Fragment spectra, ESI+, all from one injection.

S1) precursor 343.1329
55.0186 <77>[C3H3O+]  69.0339 <915>[C4H5O+]  70.0655 <202>[C4H8N+]
73.0285 <40>[C3H5O2+]  84.0445 <145>[C4H6NO+]  96.0809 <797>[C6H10N+]
108.0809 <59>[C7H10N+]  112.0397 <241>[C5H6NO2+]  113.0420 <364>[C6H9S+]
114.0455 <298>  115.0376 <111>  116.0165 <459>[C4H6NOS+]
116.0412 <90>  119.0162 <221>[C4H7O2S+]  130.0499 <388>[C5H8NO3+]
138.9685 <40>  144.0116 <760>[C5H6NO2S+]  145.0139 <168>
146.0169 <132>  147.0097 <180>  148.0130 <125>
152.0532 <63>[C8H10NS+]  153.9994 <61>  155.9950 <72>
162.0224 <80>[C5H8NO3S+]  166.0684 <106>[C9H12NS+]  194.0985 <38>
202.0527 <42>[C8H12NO3S+]  222.0954 <322>[C12H16NOS+]  230.0483 <431>[C9H12NO4S+]
240.1055 <440>[C12H18NO2S+]  248.0586 <158>[C9H14NO5S+ loss of C6H9N]  250.0905 <240>[C13H16NO2S+ loss of C2H7NO3]
269.0959 <116>[C12H17N2O3S+ loss of C3H6O2]  307.1118 <187>[C15H19N2O3S+ loss of 2 H2O]  343.1328 <1000>[precursor]
Which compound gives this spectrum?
Ion formula probably C15H23N2O5S+. Likely class: Carboxylic acids and derivatives. (p = 0.89). It comes off at 8.4 min.

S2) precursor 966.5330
70.0655 <626>[C4H8N+]  72.0810 <72>[C4H10N+]  98.0599 <50>[C5H8NO+]
117.0580 <47>  126.0550 <73>[C6H8NO2+]  136.9323 <53>
169.1335 <187>[C9H17N2O+]  197.1281 <56>[C10H17N2O2+]  200.9329 <45>
263.1395 <424>[C14H19N2O3+]  266.0797 <51>  287.1192 <58>
360.1917 <1000>[C19H26N3O4+]  673.8523 <54>
What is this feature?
C48H72N9O12+; most likely C48H71N9O12 as [M+H]+. No structure assigned. (p = 0.74). It comes off at 8.0 min.

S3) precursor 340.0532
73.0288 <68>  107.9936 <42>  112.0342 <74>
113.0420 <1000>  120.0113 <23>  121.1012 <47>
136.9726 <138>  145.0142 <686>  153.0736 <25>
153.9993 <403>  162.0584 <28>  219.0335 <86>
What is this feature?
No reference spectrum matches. No confident formula. Losses from the precursor: C8H13NO5 to 136.9726. By mass alone: 73.0288 C3H5O2+. It comes off at 8.3 min.

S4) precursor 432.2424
67.0546 <123>[C5H7+]  70.0655 <132>[C4H8N+]  71.0859 <45>[C5H11+]
81.0338 <60>[C5H5O+]  81.0702 <63>[C6H9+]  83.0494 <55>[C5H7O+]
83.0856 <88>[C6H11+]  91.0542 <41>[C7H7+]  93.0701 <60>[C7H9+]
95.0492 <65>[C6H7O+]  95.0856 <54>[C7H11+]  99.0807 <46>[C6H11O+]
107.0858 <40>[C8H11+]  109.1012 <326>[C8H13+]  111.0804 <54>[C7H11O+]
119.0859 <83>[C9H11+]  121.1012 <40>[C9H13+]  137.0600 <61>[C8H9O2+]
137.0963 <47>[C9H13O+]  138.1279 <46>[C9H16N+]  139.1118 <1000>[C9H15O+]
151.1121 <69>[C10H15O+]  155.1067 <583>[C9H15O2+]  163.1119 <51>[C11H15O+]
165.1278 <49>[C11H17O+]  173.1172 <592>[C9H17O3+]  175.1122 <53>[C12H15O+]
193.1224 <144>[C12H17O2+]  211.1330 <344>[C12H19O3+]  223.1337 <52>[C13H19O3+]
242.1221 <102>[C12H20NO2S+]  251.0236 <38>  260.1319 <38>
275.2006 <101>[C18H27O2+]  293.2115 <633>[C18H29O3+]  311.2224 <113>[C18H31O4+]
What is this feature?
Ion formula probably C21H38NO6S+. This ion alone may not settle the call. (p = 0.85). It comes off at 8.0 min.

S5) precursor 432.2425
55.0548 <75>[C4H7+]  67.0546 <77>[C5H7+]  79.0546 <47>[C6H7+]
81.0337 <102>[C5H5O+]  81.0700 <55>[C6H9+]  83.0495 <46>[C5H7O+]
83.0857 <169>[C6H11+]  93.0698 <61>[C7H9+]  95.0492 <104>[C6H7O+]
95.0856 <46>[C7H11+]  97.1013 <67>[C7H13+]  107.0856 <71>[C8H11+]
109.1013 <135>[C8H13+]  111.0442 <75>[C6H7O2+]  111.0806 <61>[C7H11O+]
119.0857 <66>[C9H11+]  121.1014 <61>[C9H13+]  125.0962 <70>[C8H13O+]
135.1167 <62>[C10H15+]  139.1119 <223>[C9H15O+]  149.0959 <78>[C10H13O+]
151.0758 <70>[C9H11O2+]  153.1276 <101>[C10H17O+]  155.1069 <127>[C9H15O2+]
163.1116 <137>[C11H15O+]  173.1177 <155>[C9H17O3+]  175.1118 <61>[C12H15O+]
181.1224 <93>[C11H17O2+]  191.1066 <92>[C12H15O2+]  193.1224 <178>[C12H17O2+]
211.1329 <295>[C12H19O3+]  223.1332 <110>[C13H19O3+]  227.1278 <66>[C12H19O4+]
275.2010 <200>[C18H27O2+]  293.2113 <1000>[C18H29O3+]  311.2221 <201>[C18H31O4+]
Which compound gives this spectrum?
Ion formula probably C21H38NO6S+. (p = 0.50). It comes off at 8.2 min.

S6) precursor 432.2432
55.0550 <46>[C4H7+]  67.0549 <93>[C5H7+]  70.0657 <64>[C4H8N+]
71.0861 <58>[C5H11+]  79.0547 <49>[C6H7+]  81.0341 <105>[C5H5O+]
81.0704 <66>[C6H9+]  83.0861 <125>[C6H11+]  93.0703 <57>[C7H9+]
95.0497 <115>[C6H7O+]  95.0859 <65>[C7H11+]  107.0857 <60>[C8H11+]
109.1013 <275>[C8H13+]  111.0809 <78>[C7H11O+]  119.0862 <103>[C9H11+]
122.0273 <60>[C3H8NO2S+]  125.0966 <58>[C8H13O+]  135.1174 <75>[C10H15+]
137.0971 <76>[C9H13O+]  139.1119 <711>[C9H15O+]  149.0968 <53>[C10H13O+]
151.1126 <52>[C10H15O+]  155.1068 <336>[C9H15O2+]  163.1127 <85>[C11H15O+]
173.1174 <428>[C9H17O3+]  181.1226 <58>[C11H17O2+]  191.1069 <48>[C12H15O2+]
193.1226 <220>[C12H17O2+]  211.1329 <451>[C12H19O3+]  223.1344 <86>
227.1276 <46>[C12H19O4+]  242.1228 <53>  257.1913 <56>[C18H25O+]
275.2027 <123>  293.2116 <1000>[C18H29O3+]  311.2224 <131>[C18H31O4+]
Annotation?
Ion formula probably C21H38NO6S+. (p = 0.50). It comes off at 8.0 min.

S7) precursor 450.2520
55.0548 <28>  67.0546 <136>[C5H7+]  69.0338 <22>
70.0654 <35>  71.0492 <22>  71.0859 <42>[C5H11+]
79.0546 <47>[C6H7+]  81.0337 <125>[C5H5O+]  81.0701 <47>[C6H9+]
83.0494 <49>[C5H7O+]  83.0858 <116>[C6H11+]  88.0389 <21>
93.0699 <37>  95.0492 <70>[C6H7O+]  95.0856 <50>[C7H11+]
97.0651 <29>  97.1010 <28>  109.1013 <379>[C8H13+]
111.0806 <70>[C7H11O+]  119.0854 <72>[C9H11+]  122.0271 <187>[C3H8NO2S+]
125.0961 <25>  133.1014 <37>  137.0962 <71>[C9H13O+]
139.1118 <896>[C9H15O+]  147.1171 <24>  155.1068 <663>[C9H15O2+]
157.1010 <41>[C12H13+]  157.1219 <33>  165.1271 <21>
173.1173 <791>[C9H17O3+]  175.1121 <61>[C12H15O+]  193.1224 <351>[C12H17O2+]
211.1330 <1000>[C12H19O3+]  293.2111 <234>[C18H29O3+]  398.4728 <20>
Which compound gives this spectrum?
C21H40NO7S+; most likely C21H39NO7S as [M+H]+. No structure assigned. (p = 0.88). It comes off at 8.0 min.

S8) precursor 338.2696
62.0605 <968>[C2H8NO+]  70.0655 <120>[C4H8N+]  71.0858 <227>[C5H11+]
81.0701 <42>[C6H9+]  84.0446 <41>[C4H6NO+]  85.1014 <73>[C6H13+]
90.0551 <61>[C3H8NO2+]  93.0701 <57>[C7H9+]  95.0858 <47>[C7H11+]
98.0604 <48>[C5H8NO+]  99.0806 <106>[C6H11O+]  107.0858 <59>[C8H11+]
107.9938 <89>  113.0420 <761>  114.0499 <53>
136.9719 <42>  145.0141 <110>  147.1175 <44>[C11H15+]
153.9991 <78>  160.0608 <233>  161.1329 <50>[C12H17+]
175.1488 <44>[C13H19+]  180.0155 <99>  192.0324 <65>
196.1333 <167>[C11H18NO2+]  208.1698 <51>[C13H22NO+]  214.1443 <133>[C11H20NO3+]
222.1851 <180>[C14H24NO+]  224.0276 <57>  226.0206 <63>
226.1809 <70>[C13H24NO2+]  240.1964 <110>[C14H26NO2+ loss of C6H10O]  241.1965 <51>
320.2585 <1000>[C20H34NO2+ loss of H2O]  320.2963 <48>  338.2684 <172>[precursor]
Annotation?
Tentatively the lipid NAE 18:3;O (C20H35NO3, [M+H]+). (p = 0.50). It comes off at 7.9 min.

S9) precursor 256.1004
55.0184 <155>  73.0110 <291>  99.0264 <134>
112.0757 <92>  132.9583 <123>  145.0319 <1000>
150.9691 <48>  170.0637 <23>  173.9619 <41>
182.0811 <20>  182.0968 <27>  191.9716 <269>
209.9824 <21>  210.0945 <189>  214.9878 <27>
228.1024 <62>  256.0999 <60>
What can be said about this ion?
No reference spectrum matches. Candidate ion formulas, none certain: C12H18NO3S+ (score 0.73, explains 63%). If right, neutral C12H17NO3S, [M+H]+. Under C12H18NO3S+: main product ions: 210.0945 C11H16NOS+, 145.0319 C6H9O2S+, 112.0757 C6H10NO+, 99.0264 C5H7S+, 73.0110 C3H5S+, 55.0184 C3H3O+. Losses from the precursor: CH2O2 to 210.0945. It comes off at 7.9 min.

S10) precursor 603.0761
137.0236 <35>  153.0184 <460>[C7H5O4+]  157.0907 <26>
273.0401 <227>[C14H9O6+]  285.0392 <23>  301.0385 <21>
303.0504 <1000>[C15H11O7+]  339.8021 <22>  423.0739 <33>
451.0694 <34>  503.8810 <21>
What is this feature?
Ion formula probably C30H19O14+. (p = 0.65). It comes off at 8.3 min.
Candidates for C30H18O14 [M+H]+, with the chance of each: O=C1c2c(O)cc(O)cc2OC2(c3ccc(O)c(O)c3)Oc3ccc(-c4oc5cc(O)cc(O)c5c(=O)c4O)cc3OC12O: 0.43; O=C1c2c(O)cc(O)cc2OC2(c3ccc(O)c(O)c3)Oc3cc(-c4oc5cc(O)cc(O)c5c(=O)c4O)ccc3OC12O: 0.09; none of these: 0.48

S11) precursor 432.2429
55.0549 <91>[C4H7+]  67.0547 <110>[C5H7+]  79.0544 <59>[C6H7+]
81.0339 <84>[C5H5O+]  81.0699 <62>[C6H9+]  83.0493 <60>[C5H7O+]
83.0857 <215>[C6H11+]  93.0700 <74>[C7H9+]  95.0493 <155>[C6H7O+]
95.0859 <58>[C7H11+]  97.1013 <59>[C7H13+]  107.0857 <95>[C8H11+]
109.1013 <145>[C8H13+]  111.0440 <80>[C6H7O2+]  111.0806 <85>[C7H11O+]
119.0856 <122>[C9H11+]  121.1012 <51>[C9H13+]  125.0963 <72>[C8H13O+]
135.1171 <87>[C10H15+]  139.1119 <417>[C9H15O+]  149.0967 <65>[C10H13O+]
151.0754 <57>[C9H11O2+]  153.1277 <74>[C10H17O+]  155.1069 <237>[C9H15O2+]
163.1120 <134>[C11H15O+]  173.1180 <212>[C9H17O3+]  175.1120 <63>[C12H15O+]
181.1227 <89>[C11H17O2+]  191.1063 <70>[C12H15O2+]  193.1223 <205>[C12H17O2+]
211.1329 <340>[C12H19O3+]  223.1337 <109>[C13H19O3+]  257.1895 <53>[C18H25O+]
275.1999 <192>[C18H27O2+]  293.2115 <1000>[C18H29O3+]  311.2216 <174>[C18H31O4+]
Which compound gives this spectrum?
Ion formula probably C21H38NO6S+. (p = 0.50). It comes off at 8.1 min.

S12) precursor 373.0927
70.0652 <25>  71.1010 <22>  86.0966 <47>
86.9033 <22>  108.8841 <23>  129.1026 <32>
153.0188 <31>  187.0391 <36>  223.8936 <24>
267.0640 <51>  285.0768 <53>[C16H13O5+ loss of C3H4O3]  295.0613 <33>
298.0478 <788>[C16H10O6+•]  299.0556 <102>[C16H11O6+ loss of C3H6O2]  313.0706 <159>[C17H13O6+ loss of C2H4O2]
314.3607 <32>  326.0428 <54>  341.0659 <1000>[C18H13O7+ loss of CH4O]
373.0934 <95>[precursor]
Which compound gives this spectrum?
C19H17O8+; most likely C19H16O8 as [M+H]+. No structure assigned. (p = 0.82). It comes off at 8.2 min.

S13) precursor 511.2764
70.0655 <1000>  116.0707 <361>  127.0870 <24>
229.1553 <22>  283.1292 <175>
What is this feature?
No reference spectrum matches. Candidate ion formulas, none certain: C24H39N4O8+ (score 0.12, explains 96%). By mass alone: 116.0707 C5H10NO2+, 70.0655 C4H8N+. It comes off at 8.4 min.

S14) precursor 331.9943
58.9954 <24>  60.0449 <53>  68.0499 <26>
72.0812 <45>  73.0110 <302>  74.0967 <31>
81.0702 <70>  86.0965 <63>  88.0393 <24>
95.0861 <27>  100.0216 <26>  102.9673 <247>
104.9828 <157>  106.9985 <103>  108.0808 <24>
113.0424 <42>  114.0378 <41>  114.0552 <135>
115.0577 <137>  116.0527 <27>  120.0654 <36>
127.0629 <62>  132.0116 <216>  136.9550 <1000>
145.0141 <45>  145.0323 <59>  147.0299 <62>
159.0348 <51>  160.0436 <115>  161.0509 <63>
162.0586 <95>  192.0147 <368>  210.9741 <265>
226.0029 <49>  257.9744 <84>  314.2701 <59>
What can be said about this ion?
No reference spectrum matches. No confident formula. By mass alone: 114.0552 C5H8NO2+, 86.0965 C5H12N+, 81.0702 C6H9+, 60.0449 C2H6NO+. It comes off at 8.0 min.

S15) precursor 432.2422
55.0548 <34>  67.0546 <125>[C5H7+]  69.0704 <22>
71.0860 <49>[C5H11+]  79.0544 <46>[C6H7+]  81.0702 <40>
83.0494 <49>[C5H7O+]  83.0857 <44>[C6H11+]  93.0700 <52>[C7H9+]
95.0492 <34>  95.0857 <50>[C7H11+]  99.0805 <31>
107.0856 <25>  109.1013 <353>[C8H13+]  111.0806 <32>
114.1279 <38>  119.0854 <60>[C9H11+]  121.1014 <23>
137.0962 <58>[C9H13O+]  138.1279 <29>  139.1118 <1000>[C9H15O+]
146.0273 <29>  151.1119 <45>[C10H15O+]  153.1281 <24>
155.1068 <577>[C9H15O2+]  163.1122 <21>  165.1273 <51>[C11H17O+]
173.1175 <619>[C9H17O3+]  177.1284 <23>  193.1222 <53>[C12H17O2+]
211.1331 <79>[C12H19O3+]  216.1058 <32>  242.1213 <60>[C12H20NO2S+]
275.2013 <73>[C18H27O2+]  293.2115 <392>[C18H29O3+]  311.2220 <71>[C18H31O4+]
What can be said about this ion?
Ion formula probably C21H38NO6S+. This ion alone may not settle the call. (p = 0.72). It comes off at 8.4 min.

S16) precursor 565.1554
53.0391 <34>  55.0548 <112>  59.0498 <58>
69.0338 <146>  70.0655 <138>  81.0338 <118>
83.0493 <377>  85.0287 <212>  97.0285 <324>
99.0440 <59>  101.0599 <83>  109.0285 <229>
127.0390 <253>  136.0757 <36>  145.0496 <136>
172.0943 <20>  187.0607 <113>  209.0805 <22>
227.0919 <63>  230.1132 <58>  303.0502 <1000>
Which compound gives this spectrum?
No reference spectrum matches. No confident formula. By mass alone: 145.0496 C6H9O4+, 127.0390 C6H7O3+, 109.0285 C6H5O2+, 101.0599 C5H9O2+, 99.0440 C5H7O2+, 97.0285 C5H5O2+, 85.0287 C4H5O2+, 83.0493 C5H7O+, 81.0338 C5H5O+, 70.0655 C4H8N+, 69.0338 C4H5O+, 59.0498 C3H7O+, 55.0548 C4H7+. It comes off at 8.0 min.

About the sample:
Source: Bacteroides thetaiotaomicron
MS platform: Q Exactive
Study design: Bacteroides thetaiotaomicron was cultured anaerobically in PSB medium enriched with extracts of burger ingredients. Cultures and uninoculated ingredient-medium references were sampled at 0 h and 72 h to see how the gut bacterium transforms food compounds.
Time: 72 h
Method: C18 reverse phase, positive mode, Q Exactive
Treatment: Onions extract
Extract: C18 SPE, methanol-water (1:1)
Strain: VPI-5482
Medium: PSB
Project: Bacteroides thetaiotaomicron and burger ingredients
